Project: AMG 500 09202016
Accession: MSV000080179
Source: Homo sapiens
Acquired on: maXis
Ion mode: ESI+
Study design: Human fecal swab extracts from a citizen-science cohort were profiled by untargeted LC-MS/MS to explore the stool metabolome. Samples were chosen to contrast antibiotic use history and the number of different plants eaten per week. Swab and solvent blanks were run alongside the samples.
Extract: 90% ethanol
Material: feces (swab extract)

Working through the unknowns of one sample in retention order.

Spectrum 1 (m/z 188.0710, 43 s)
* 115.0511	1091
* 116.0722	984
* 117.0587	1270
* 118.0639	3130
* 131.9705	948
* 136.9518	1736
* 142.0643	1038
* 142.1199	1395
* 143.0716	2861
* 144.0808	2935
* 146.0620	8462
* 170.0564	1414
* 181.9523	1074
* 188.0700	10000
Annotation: Ion formula C11H10NO2+; adduct and structure open.

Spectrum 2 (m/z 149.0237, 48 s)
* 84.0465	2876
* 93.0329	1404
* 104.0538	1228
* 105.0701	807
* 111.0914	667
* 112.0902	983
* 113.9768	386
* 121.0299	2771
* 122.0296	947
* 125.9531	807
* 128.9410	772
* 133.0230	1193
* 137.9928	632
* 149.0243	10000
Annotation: Ion formula C8H5O3+; adduct and structure open.

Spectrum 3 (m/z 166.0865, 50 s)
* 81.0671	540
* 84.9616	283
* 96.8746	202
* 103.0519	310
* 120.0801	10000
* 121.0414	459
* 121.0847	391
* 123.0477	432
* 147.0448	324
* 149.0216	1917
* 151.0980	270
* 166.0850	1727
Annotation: [M+H]+ of C9H11NO2, probably Phenylalanine, NC(Cc1ccccc1)C(=O)O.
Peaks:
  166.0850 precursor
  120.0801 C8H10N+ phenylalanine immonium
Ranked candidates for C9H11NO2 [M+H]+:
  Phenylalanine, NC(Cc1ccccc1)C(=O)O: 83%
  none of these: 17%

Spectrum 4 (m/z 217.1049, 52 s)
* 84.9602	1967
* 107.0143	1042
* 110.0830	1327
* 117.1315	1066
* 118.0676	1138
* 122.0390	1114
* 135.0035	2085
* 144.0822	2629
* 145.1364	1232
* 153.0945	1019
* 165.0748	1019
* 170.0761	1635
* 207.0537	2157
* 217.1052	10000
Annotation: Ion formula probably C9H14N4NaO+. This scan alone may not settle the call. Some main peaks are unassigned, so the spectrum may be mixed.

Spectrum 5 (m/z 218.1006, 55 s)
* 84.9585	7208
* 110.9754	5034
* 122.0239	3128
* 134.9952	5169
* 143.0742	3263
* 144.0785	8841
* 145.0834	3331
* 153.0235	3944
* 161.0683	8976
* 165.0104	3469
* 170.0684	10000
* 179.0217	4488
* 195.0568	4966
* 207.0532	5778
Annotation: Unknown.

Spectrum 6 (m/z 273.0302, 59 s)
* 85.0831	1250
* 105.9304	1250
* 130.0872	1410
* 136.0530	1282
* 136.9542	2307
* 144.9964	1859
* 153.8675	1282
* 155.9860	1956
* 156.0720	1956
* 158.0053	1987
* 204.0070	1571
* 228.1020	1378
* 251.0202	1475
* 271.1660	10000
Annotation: No annotation.

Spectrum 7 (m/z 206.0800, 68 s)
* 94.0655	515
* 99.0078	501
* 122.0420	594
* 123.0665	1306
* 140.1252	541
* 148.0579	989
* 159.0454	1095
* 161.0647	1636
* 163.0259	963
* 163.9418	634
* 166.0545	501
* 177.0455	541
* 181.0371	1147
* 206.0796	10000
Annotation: Low-mass fragments fit 99.0078 C4H3O3+, 94.0655 C6H8N+.

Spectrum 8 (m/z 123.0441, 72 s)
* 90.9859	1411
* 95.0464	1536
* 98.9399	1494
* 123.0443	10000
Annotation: Likely formula C7H6O2 ([M+H]+, ion C7H7O2+).

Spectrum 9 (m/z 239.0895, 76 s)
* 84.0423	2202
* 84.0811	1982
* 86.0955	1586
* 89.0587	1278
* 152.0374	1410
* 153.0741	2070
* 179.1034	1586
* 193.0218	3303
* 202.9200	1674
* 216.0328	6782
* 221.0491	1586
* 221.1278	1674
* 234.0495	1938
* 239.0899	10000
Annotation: Low-mass fragments fit 89.0587 C4H9O2+, 86.0955 C5H12N+, 84.0811 C5H10N+. Often a marker: 89.0587 (polyethylene glycol unit), 86.0955 (leucine or isoleucine immonium), 84.0811 (lysine or pipecolate immonium); isomers are possible.

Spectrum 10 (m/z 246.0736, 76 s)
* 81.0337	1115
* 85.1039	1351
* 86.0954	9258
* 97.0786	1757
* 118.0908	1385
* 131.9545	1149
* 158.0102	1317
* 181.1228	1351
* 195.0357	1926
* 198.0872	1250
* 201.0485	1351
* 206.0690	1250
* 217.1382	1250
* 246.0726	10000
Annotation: Ion formula C11H13NNaO4+; adduct and structure open. Another ion of the same compound would help confirm this.

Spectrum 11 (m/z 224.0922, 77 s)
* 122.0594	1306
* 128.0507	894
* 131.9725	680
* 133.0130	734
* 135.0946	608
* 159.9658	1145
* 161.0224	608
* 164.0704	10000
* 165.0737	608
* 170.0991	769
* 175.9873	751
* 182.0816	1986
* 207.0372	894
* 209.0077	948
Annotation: Likely formula C11H13NO4 ([M+H]+, ion C11H14NO4+).
Peaks:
  182.0816 C9H12NO3+ loss of C2H2O
  164.0704 C9H10NO2+ loss of C2H4O2
  161.0224 C9H5O3+ loss of C2H9NO
  122.0594 C7H8NO+ loss of C4H6O3

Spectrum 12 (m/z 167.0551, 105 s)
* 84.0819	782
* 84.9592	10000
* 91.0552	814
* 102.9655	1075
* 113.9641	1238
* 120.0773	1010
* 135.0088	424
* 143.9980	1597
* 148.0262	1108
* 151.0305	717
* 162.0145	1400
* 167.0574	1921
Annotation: Reads as inorganic or metal-containing ion. This scan alone may not settle the call.

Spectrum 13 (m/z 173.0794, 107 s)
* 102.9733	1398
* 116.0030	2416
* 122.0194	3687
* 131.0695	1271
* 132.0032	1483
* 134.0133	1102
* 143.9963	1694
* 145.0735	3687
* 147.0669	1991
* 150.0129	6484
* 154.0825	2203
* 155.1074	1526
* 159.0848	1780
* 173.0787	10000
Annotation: Mass differences fit C2H2O to 131.0695.

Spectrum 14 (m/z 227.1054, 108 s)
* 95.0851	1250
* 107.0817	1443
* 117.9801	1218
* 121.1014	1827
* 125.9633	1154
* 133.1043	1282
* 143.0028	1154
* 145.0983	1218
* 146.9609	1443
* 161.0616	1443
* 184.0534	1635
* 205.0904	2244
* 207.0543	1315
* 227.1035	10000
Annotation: Low-mass fragments fit 121.1014 C9H13+, 95.0851 C7H11+.

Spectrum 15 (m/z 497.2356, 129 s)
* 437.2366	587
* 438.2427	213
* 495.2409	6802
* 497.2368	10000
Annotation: Ion formula probably C20H42KO11+. Another ion of the same compound would help confirm this.
